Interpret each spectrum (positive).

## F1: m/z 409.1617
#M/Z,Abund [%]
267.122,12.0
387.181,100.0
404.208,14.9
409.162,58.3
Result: Ion formula probably C22H26NaO6+. Another ion of the same compound would help confirm this. Much of the strong signal is not assigned to this ion. Observed at 32 s.

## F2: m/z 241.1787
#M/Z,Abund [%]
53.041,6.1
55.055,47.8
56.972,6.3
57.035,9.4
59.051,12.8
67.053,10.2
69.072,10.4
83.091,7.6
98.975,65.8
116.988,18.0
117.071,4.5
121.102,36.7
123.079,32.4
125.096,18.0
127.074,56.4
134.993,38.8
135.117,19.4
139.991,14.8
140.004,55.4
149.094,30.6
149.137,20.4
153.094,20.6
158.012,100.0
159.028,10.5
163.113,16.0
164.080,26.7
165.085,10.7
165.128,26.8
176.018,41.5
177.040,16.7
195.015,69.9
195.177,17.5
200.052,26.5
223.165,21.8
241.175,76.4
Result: Low-mass fragments fit 135.117 C10H15+, 125.096 C8H13O+, 121.102 C9H13+. Observed at 33 s.

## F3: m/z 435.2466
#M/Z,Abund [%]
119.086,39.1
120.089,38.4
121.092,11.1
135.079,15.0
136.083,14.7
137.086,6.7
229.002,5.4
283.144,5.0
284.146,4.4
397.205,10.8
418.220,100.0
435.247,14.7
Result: Mass differences fit NH3 to 418.220. Low-mass fragments fit 119.086 C9H11+. Observed at 37 s.

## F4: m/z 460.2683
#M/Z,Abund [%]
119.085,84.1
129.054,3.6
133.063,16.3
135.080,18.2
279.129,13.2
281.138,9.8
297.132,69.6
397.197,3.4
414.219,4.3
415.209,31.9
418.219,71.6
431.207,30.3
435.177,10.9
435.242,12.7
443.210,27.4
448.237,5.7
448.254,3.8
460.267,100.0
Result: Mass differences fit C3H6 to 418.219, C2H7N to 415.209. Low-mass fragments fit 119.085 C9H11+. Observed at 37 s.

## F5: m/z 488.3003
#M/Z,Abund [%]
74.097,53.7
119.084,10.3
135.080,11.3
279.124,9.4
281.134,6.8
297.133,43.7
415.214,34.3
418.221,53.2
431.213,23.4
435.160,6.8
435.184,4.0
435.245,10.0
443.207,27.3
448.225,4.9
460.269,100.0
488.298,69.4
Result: Mass differences fit C2H4 to 460.269. Low-mass fragments fit 74.097 C4H12N+. Candidate ion formulas, none certain: C28H42NO6+ (score 0.45, explains 52%). Observed at 37 s.

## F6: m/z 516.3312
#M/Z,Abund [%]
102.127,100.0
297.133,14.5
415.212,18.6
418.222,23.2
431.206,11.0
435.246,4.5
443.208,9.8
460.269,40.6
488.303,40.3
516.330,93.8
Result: Mass differences fit C4H8 to 460.269. Low-mass fragments fit 102.127 C6H16N+. Candidate ion formulas, none certain: C30H46NO6+ (score 0.42, explains 63%). Observed at 37 s.

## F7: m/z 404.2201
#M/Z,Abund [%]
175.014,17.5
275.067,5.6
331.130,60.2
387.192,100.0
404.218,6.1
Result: Likely metal adduct ion. Estimated probability 0.57. Observed at 44 s.

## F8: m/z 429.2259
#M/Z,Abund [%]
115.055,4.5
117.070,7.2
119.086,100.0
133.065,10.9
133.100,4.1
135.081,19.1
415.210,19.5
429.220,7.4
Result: Ion formula probably C25H33O6+. Estimated probability 0.71. Observed at 49 s.
Possible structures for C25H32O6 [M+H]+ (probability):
  Cc1ccc(C2OC3COC(c4ccc(C(C)C)cc4)OC3C(C(O)CO)O2)cc1C (9%)
  Cc1ccc(C2OCC3OC(c4ccc(C(C)C)cc4)OC(C(O)CO)C3O2)cc1C (5%)
  none of these (86%)

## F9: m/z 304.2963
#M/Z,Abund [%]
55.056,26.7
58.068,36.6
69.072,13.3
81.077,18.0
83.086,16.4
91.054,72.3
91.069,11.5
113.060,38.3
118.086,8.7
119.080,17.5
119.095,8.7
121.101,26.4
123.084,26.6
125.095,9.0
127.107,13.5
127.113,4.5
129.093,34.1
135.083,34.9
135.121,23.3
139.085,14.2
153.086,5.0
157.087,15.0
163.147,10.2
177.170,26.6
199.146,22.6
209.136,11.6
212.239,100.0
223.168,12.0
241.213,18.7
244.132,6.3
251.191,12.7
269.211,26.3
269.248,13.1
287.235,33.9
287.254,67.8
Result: Low-mass fragments fit 119.080 C4H11N2O2+, 118.086 C5H12NO2+, 91.054 C7H7+, 83.086 C6H11+. Commonly read as 91.054 (benzyl or tropylium), though other structures fit. Observed at 51 s.

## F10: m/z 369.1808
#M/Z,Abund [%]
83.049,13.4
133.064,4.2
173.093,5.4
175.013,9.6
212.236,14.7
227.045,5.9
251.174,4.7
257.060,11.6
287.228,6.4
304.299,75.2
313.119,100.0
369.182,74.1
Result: Mass differences fit C4H8 to 313.119. Ion formula probably C21H25N2O4+. This scan alone may not settle the call. Estimated probability 0.70. Observed at 51 s.

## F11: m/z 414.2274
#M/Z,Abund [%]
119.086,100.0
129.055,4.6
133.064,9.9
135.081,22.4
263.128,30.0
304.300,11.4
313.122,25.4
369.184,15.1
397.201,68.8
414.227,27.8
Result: Mass differences fit NH3 to 397.201. Likely formula C24H28O5 ([M+NH4]+, ion C24H32NO5+). Estimated probability 0.86. Observed at 51 s.

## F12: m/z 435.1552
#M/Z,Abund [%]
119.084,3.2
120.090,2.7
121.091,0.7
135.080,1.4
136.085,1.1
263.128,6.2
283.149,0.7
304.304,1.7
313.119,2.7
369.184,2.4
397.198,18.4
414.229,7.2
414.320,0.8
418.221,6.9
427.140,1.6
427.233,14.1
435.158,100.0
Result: Ion formula probably C24H28KO5+. Another ion of the same compound would help confirm this. Observed at 52 s.

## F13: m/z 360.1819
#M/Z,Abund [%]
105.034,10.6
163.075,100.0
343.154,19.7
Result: Mass differences fit NH3 to 343.154. [M+NH4]+ of C20H22O5; a weak lead is Di(propylene glycol) dibenzoate, CC(COCC(C)OC(=O)c1ccccc1)OC(=O)c1ccccc1 or something close to it. Estimated probability 0.58. Observed at 54 s.
Possible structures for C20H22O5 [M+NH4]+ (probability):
  Di(propylene glycol) dibenzoate, CC(COCC(C)OC(=O)c1ccccc1)OC(=O)c1ccccc1 (40%)
  3-(3-benzoyloxypropoxy)propyl benzoate, O=C(OCCCOCCCOC(=O)c1ccccc1)c1ccccc1 (8%)
  2-(2-benzoyloxypropoxy)propyl benzoate, CC(COC(=O)c1ccccc1)OCC(C)OC(=O)c1ccccc1 (4%)
  2-(1-benzoyloxypropan-2-yloxy)propyl benzoate, CC(COC(=O)c1ccccc1)OC(C)COC(=O)c1ccccc1 (3%)
  none of these (45%)

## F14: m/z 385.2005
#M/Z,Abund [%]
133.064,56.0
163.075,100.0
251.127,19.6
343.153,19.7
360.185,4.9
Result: Mass differences fit C3H6 to 343.153. Candidate ion formulas, none certain: C23H29O5+ (score 0.72, explains 88%). Observed at 54 s.

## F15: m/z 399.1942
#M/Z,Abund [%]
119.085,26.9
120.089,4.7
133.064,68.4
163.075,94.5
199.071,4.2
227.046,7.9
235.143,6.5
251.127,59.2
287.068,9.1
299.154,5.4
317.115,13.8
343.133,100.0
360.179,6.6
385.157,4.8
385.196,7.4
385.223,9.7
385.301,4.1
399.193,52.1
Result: Low-mass fragments fit 119.085 C9H11+. Candidate ion formulas, none certain: C19H31N2O5S+ (score 0.12, explains 75%); C22H28ClN4O+ (score 0.09, explains 70%). Observed at 54 s.

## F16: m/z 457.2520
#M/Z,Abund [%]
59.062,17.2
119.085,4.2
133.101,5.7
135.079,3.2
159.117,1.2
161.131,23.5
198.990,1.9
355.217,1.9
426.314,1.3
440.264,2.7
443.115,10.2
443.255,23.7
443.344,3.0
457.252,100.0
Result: Low-mass fragments fit 159.117 C12H15+, 133.101 C10H13+. Observed at 58 s.

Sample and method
Organism or sample type: Mus musculus
Sex: female
Time: 1 year old
Method: QTOF positive mode
Material: retinal tissue
Genotype: ABCA1/ABCG1 double knockout, macrophage specific (LysM Cre)
Project: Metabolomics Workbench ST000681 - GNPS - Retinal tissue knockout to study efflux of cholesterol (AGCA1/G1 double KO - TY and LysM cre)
Keywords: Metabolomics Workbench, ST000681, MS analysis
